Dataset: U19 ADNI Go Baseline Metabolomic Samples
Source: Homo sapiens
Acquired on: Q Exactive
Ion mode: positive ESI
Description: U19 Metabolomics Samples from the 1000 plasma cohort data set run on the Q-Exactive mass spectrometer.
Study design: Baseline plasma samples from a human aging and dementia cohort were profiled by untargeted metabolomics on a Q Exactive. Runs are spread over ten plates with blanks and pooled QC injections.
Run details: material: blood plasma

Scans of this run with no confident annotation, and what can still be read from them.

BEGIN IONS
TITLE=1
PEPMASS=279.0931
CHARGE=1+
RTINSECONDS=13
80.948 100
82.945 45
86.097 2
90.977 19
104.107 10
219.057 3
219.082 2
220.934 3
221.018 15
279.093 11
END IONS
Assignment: Composition C18H16OP+; not identified further. This scan alone may not settle the call. Much of the strong signal is not assigned to this ion.

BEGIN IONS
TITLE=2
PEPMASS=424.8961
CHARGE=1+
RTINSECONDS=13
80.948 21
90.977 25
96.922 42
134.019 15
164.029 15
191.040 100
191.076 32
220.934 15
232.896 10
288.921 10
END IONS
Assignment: Reads as inorganic or metal-containing ion. (p = 0.80)

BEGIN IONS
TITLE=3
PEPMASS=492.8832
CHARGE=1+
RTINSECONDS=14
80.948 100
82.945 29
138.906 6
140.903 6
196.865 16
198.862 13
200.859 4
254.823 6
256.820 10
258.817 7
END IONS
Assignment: Reads as inorganic or metal-containing ion. (p = 0.80)
